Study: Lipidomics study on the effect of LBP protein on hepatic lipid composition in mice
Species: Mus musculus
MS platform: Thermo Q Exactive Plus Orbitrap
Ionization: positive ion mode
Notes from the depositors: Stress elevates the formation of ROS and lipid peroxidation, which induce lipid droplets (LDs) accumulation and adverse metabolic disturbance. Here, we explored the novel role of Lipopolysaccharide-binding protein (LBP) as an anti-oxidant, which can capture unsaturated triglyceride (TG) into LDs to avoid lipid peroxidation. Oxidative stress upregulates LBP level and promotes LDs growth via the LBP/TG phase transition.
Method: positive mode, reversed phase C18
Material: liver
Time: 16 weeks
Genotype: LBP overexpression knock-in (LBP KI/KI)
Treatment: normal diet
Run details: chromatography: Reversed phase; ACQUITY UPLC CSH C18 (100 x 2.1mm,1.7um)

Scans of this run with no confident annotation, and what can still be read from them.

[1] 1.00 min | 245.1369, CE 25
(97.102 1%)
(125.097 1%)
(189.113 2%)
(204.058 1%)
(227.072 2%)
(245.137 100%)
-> Ion formula C10H22NaO5+; adduct and structure open. Another ion of the same compound would help confirm this.

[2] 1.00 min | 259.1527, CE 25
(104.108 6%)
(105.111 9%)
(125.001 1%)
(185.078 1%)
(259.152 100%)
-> Ion formula C11H24NaO5+; adduct and structure open. Another ion of the same compound would help confirm this.

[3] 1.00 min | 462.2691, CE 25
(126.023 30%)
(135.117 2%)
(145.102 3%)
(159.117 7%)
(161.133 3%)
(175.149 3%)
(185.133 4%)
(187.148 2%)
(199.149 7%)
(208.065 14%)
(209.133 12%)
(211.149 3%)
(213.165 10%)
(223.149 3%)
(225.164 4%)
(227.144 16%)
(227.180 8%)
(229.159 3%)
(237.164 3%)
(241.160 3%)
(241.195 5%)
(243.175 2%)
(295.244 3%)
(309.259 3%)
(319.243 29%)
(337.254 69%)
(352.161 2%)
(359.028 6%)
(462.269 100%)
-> Tentative composition C26H40NO4S+.
